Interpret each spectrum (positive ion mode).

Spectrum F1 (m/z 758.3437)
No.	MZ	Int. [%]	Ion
1	91.9093	0.8
2	155.0827	1.0
3	319.1400	1.6
4	363.1653	3.5
5	434.2034	3.5
6	487.2286	10.8
7	491.2260	1.1
8	533.2338	1.1
9	544.2493	4.8
10	572.2516	1.0
11	590.2495	4.1
12	604.2733	3.5
13	669.3043	0.9
14	675.1578	0.9
15	687.3062	16.0	C29H44N8NaO10+ loss of C3H5NO
16	740.3367	1.2	C32H47N9NaO10+ loss of H2O
17	758.3436	100.0	C32H49N9NaO11+ precursor
Interpretation: Likely formula C32H49N9O11 ([M+Na]+, ion C32H49N9NaO11+). Confidence 0.76. Observed at 82 s.

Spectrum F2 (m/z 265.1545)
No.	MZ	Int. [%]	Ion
1	120.0808	65.1	C8H10N+ loss of C6H11NO3
2	131.0491	4.7	C9H7O+ loss of C5H14N2O2
3	166.0863	100.0	C9H12NO2+ loss of C5H9NO
4	219.1494	4.6	C13H19N2O+ loss of CH2O2
5	265.1545	26.5	C14H21N2O3+ precursor
Interpretation: Tentatively 2-(5-aminopentanoylamino)-3-phenylpropanoic acid, NCCCCC(=O)NC(Cc1ccccc1)C(=O)O or a related isomer (C14H20N2O3, [M+H]+). Confidence 0.51. Observed at 107 s.
Structure candidates for C14H20N2O3 [M+H]+, most likely first: 2-(5-aminopentanoylamino)-3-phenylpropanoic acid, NCCCCC(=O)NC(Cc1ccccc1)C(=O)O: 0.24; 2-(4-aminopentanoylamino)-3-phenylpropanoic acid, CC(N)CCC(=O)NC(Cc1ccccc1)C(=O)O: 0.11; 2-[(4-amino-2-methylbutanoyl)amino]-3-phenylpropanoic acid, CC(CCN)C(=O)NC(Cc1ccccc1)C(=O)O: 0.04; not listed: 0.61

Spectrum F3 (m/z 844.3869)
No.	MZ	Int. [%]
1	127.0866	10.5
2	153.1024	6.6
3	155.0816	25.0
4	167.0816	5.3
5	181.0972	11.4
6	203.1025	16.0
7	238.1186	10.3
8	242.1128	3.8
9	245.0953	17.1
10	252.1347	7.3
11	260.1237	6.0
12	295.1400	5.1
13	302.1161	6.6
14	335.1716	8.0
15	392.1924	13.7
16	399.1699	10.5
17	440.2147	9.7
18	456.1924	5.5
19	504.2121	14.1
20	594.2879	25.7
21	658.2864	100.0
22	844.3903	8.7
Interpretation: Small ions: 167.0816 C8H11N2O2+, 153.1024 C8H13N2O+. Observed at 101 s.

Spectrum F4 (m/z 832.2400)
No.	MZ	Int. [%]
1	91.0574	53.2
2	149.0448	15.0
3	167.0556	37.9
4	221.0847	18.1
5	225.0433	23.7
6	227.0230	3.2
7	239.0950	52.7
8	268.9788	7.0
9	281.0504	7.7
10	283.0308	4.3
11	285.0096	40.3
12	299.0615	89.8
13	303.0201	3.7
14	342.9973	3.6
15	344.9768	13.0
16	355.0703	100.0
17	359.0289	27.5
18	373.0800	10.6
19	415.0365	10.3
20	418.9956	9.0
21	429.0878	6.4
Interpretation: Reads as siloxane background ion. Confidence 0.95. Observed at 351 s.

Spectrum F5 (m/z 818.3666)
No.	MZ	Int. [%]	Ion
1	86.0604	0.7
2	86.0966	0.7
3	171.0763	0.8
4	305.1581	1.5
5	333.1527	0.8
6	367.1571	0.7
7	390.1758	0.7
8	436.1832	3.8
9	446.1968	3.9
10	475.2301	2.1
11	537.2322	1.7
12	549.2700	0.8
13	588.3093	0.7
14	589.2593	2.5
15	614.2924	8.5
16	660.2924	3.0	C23H43N9NaO12+ loss of C11H10O
17	671.3102	3.8
18	717.3179	23.0
19	756.3661	10.2	C33H51N9NaO10+ loss of CH2O3
20	774.3495	2.3
21	800.3593	1.8
22	818.3665	100.0	C34H53N9NaO13+ precursor
Interpretation: Ion formula probably C34H53N9NaO13+. Confidence 0.51. Observed at 125 s.

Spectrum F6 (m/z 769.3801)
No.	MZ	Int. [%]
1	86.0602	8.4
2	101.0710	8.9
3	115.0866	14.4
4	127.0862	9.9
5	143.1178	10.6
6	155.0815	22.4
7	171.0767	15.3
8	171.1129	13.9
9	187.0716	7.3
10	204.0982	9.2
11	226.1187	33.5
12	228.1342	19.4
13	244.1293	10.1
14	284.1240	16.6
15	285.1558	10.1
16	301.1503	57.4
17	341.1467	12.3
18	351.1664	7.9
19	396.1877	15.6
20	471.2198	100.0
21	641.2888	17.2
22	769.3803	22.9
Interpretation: Small ions: 171.1129 C8H15N2O2+, 171.0767 C7H11N2O3+, 143.1178 C7H15N2O+, 115.0866 C5H11N2O+, 101.0710 C4H9N2O+, 86.0602 C4H8NO+. Observed at 45 s.

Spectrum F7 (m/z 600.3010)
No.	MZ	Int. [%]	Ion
1	86.0602	23.1	C4H8NO+
2	86.0966	5.2	C5H12N+
3	127.0866	7.1
4	143.0816	11.3	C6H11N2O2+
5	143.1181	5.8	C7H15N2O+
6	145.0608	5.3	C5H9N2O3+
7	155.0817	8.7
8	157.0974	7.9	C7H13N2O2+
9	163.0716	4.4	C5H11N2O4+
10	171.0765	34.2	C7H11N2O3+
11	185.0922	14.8	C8H13N2O3+
12	188.1031	5.8	C7H14N3O3+
13	189.0870	23.0	C7H13N2O4+
14	242.1137	14.9	C10H16N3O4+
15	260.1242	52.8	C10H18N3O5+
16	299.1348	7.4
17	317.1455	8.3
18	337.1506	5.9
19	355.1609	5.6
20	384.2253	6.4	C17H30N5O5+
21	412.2270	7.0
22	430.1935	100.0	C17H28N5O8+ loss of C8H14N2O2
Interpretation: Likely formula C25H41N7O10 ([M+H]+, ion C25H42N7O10+). Confidence 0.81. Observed at 92 s.

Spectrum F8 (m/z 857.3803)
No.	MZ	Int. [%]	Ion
1	147.0765	9.3	C5H11N2O3+
2	155.0823	2.9
3	171.0769	12.2	C7H11N2O3+
4	171.1131	2.9	C8H15N2O2+
5	207.1268	2.2
6	238.1193	3.6	C11H16N3O3+
7	256.1293	3.9	C11H18N3O4+
8	319.1396	3.5
9	327.2039	3.5
10	351.1685	3.7
11	408.1880	2.1
12	501.2637	3.8
13	525.2684	2.7
14	533.2352	9.5
15	586.2590	5.1
16	671.3417	15.5
17	703.3049	4.3
18	754.3444	8.8	C30H51N8NaO13+•
19	789.2119	2.7
20	857.3786	100.0	C36H54N10NaO13+ precursor
Interpretation: Ion formula probably C36H54N10NaO13+. This ion alone may not settle the call. Confidence 0.69. Observed at 82 s.

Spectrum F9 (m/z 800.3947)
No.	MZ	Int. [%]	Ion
1	86.0603	10.5	C4H8NO+
2	86.0965	6.3	C5H12N+
3	116.0707	1.3	C5H10NO2+
4	127.0864	2.5
5	143.0815	4.5	C6H11N2O2+
6	143.1173	1.6	C7H15N2O+
7	158.0919	1.4	C6H12N3O2+
8	171.0765	15.9	C7H11N2O3+
9	173.0914	1.4	C7H13N2O3+
10	232.1408	15.1	C8H18N5O3+
11	257.1842	1.4
12	268.1283	1.4	C11H15N7Na+
13	302.1719	1.8
14	405.1735	2.1
15	462.1957	1.5
16	529.2631	5.5
17	533.2334	1.3
18	586.2952	4.8
19	642.3333	6.2
20	716.8880	1.3
21	729.3517	10.3
22	800.3954	100.0	C35H55N9NaO11+ precursor
Interpretation: Ion formula probably C35H55N9NaO11+. This ion alone may not settle the call. Confidence 0.54. Observed at 119 s.

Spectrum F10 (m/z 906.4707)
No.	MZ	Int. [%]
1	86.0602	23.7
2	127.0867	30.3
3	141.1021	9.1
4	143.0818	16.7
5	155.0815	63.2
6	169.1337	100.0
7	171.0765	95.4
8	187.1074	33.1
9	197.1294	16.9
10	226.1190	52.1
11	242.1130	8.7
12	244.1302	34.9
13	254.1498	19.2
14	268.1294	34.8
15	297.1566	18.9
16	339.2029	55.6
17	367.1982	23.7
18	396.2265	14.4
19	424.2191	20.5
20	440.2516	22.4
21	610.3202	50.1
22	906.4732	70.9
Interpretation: Small ions: 171.0765 C7H11N2O3+, 169.1337 C9H17N2O+, 143.0818 C6H11N2O2+, 141.1021 C7H13N2O+, 86.0602 C4H8NO+. Observed at 110 s.

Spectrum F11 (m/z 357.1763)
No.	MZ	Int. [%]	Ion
1	84.0446	7.2	C4H6NO+
2	86.0966	11.5	C5H12N+
3	118.0864	100.0	C5H12NO2+
4	127.0868	9.8
5	129.1024	2.6
6	133.0609	3.7
7	141.0660	4.7	C6H9N2O2+
8	143.1180	18.1	C7H15N2O+
9	155.0817	11.7
10	169.0608	9.2	C7H9N2O3+ loss of C8H16N2O3
11	171.1126	2.7
12	189.1236	35.6	C8H17N2O3+ loss of C7H8N2O3
13	212.1032	10.5	C9H14N3O3+ loss of C6H11NO3
14	240.0971	3.9
15	268.1652	2.6
16	311.1713	22.8	C14H23N4O4+ loss of CH2O2
17	339.1672	3.6
Interpretation: Likely formula C15H24N4O6 ([M+H]+, ion C15H25N4O6+). Confidence 0.80. Observed at 65 s.
Structure candidates, most likely first: CC(NC(=O)CNC(=O)C1CCC(=O)N1)C(=O)NC(C(=O)O)C(C)C as [M+H]+ (in silico): 0.15; CC(NC(=O)CNC(=O)C(N)CCC(=O)O)C(=O)NC(C(=O)O)C(C)C as [M+H-H2O]+ (in silico): 0.03; not listed: 0.82

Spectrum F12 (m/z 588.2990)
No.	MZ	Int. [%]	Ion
1	84.0445	3.5
2	86.0602	23.7	C4H8NO+
3	86.0966	26.8	C5H12N+
4	130.0500	14.2	C5H8NO3+
5	131.0818	4.2	C5H11N2O2+
6	143.0815	18.2	C6H11N2O2+
7	147.0765	44.7	C5H11N2O3+
8	159.0765	3.2
9	171.0766	90.0	C7H11N2O3+
10	188.1029	10.0	C7H14N3O3+
11	254.1136	4.9	C11H16N3O4+
12	256.1659	10.2	C12H22N3O3+
13	260.1604	18.2	C11H22N3O4+
14	284.1604	35.6	C13H22N3O4+
15	317.1829	2.7
16	396.2255	2.9
17	413.2045	3.1
18	414.2348	2.9
19	424.2194	12.6
20	430.2299	100.0	C18H32N5O7+ loss of C6H10N2O3
21	442.2305	9.1	C19H32N5O7+ loss of C5H10N2O3
22	570.2892	9.4	C24H40N7O9+ loss of H2O
Interpretation: Likely formula C24H41N7O10 ([M+H]+, ion C24H42N7O10+). Confidence 0.88. Observed at 65 s.

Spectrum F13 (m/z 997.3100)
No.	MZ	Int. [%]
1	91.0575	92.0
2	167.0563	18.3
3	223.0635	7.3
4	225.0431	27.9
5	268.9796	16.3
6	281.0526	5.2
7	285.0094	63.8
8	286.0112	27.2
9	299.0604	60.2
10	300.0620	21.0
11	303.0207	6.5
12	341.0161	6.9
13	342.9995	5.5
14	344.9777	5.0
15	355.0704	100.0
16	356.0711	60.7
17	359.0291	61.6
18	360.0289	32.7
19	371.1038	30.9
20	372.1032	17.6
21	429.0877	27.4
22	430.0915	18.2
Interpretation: Reads as siloxane background ion. Confidence 0.95. Observed at 449 s.

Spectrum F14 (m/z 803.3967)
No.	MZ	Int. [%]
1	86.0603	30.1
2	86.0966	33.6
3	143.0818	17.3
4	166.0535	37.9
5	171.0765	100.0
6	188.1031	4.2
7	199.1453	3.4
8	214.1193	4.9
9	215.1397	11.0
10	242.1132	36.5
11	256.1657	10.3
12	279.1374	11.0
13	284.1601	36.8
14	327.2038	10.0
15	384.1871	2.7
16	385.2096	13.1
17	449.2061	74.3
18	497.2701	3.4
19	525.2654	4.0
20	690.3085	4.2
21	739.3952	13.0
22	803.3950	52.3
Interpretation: Small ions: 171.0765 C7H11N2O3+, 143.0818 C6H11N2O2+, 86.0966 C5H12N+, 86.0603 C4H8NO+. Observed at 124 s.

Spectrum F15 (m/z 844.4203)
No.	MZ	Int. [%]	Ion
1	86.0601	11.8	C4H8NO+
2	86.0968	8.7	C5H12N+
3	120.0809	9.1	C8H10N+
4	127.0864	10.7
5	143.0816	8.6	C6H11N2O2+
6	155.0815	45.7
7	171.0764	31.8	C7H11N2O3+
8	172.1079	10.1	C7H14N3O2+
9	177.1024	7.8	C10H13N2O+
10	188.1026	10.3	C7H14N3O3+
11	203.1025	100.0	C8H15N2O4+
12	240.1706	4.7	C12H22N3O2+
13	242.1146	8.2
14	260.1241	22.0	C10H18N3O5+
15	268.1649	6.1	C13H22N3O3+
16	284.1607	2.8
17	357.1772	54.3
18	373.1720	49.0
19	444.2617	5.2
20	460.2546	6.0
21	488.2490	4.3
22	640.3292	12.9	C28H46N7O10+
Interpretation: Ion formula probably C39H58N9O12+. Confidence 0.53. Observed at 154 s.

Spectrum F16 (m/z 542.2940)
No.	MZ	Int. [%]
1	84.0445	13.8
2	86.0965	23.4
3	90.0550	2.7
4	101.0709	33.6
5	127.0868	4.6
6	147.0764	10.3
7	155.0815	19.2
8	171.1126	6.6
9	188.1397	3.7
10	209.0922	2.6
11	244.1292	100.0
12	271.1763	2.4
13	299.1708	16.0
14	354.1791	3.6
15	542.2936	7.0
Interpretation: Small ions: 171.1126 C8H15N2O2+, 147.0764 C5H11N2O3+, 101.0709 C4H9N2O+, 86.0965 C5H12N+, 84.0445 C4H6NO+. Observed at 59 s.

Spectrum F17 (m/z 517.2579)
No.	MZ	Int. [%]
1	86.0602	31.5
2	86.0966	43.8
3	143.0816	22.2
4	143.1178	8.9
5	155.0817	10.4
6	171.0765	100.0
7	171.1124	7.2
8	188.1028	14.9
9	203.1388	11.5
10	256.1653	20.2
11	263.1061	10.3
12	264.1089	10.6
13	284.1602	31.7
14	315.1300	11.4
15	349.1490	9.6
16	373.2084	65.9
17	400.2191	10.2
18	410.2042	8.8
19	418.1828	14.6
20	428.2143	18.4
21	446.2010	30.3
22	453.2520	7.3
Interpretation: Small ions: 171.0765 C7H11N2O3+, 143.1178 C7H15N2O+, 143.0816 C6H11N2O2+, 86.0966 C5H12N+, 86.0602 C4H8NO+. Observed at 49 s.

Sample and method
Organism or sample type: Pseudomonas sp. 1606
Mass spectrometer: Q Exactive
Preparation in this study: Bacteria grown on solid KB agar; agar extracts analysed by LC-MS/MS on a Q Exactive.
Run details: time: 24 h
Dataset: Pseud Bac interaction
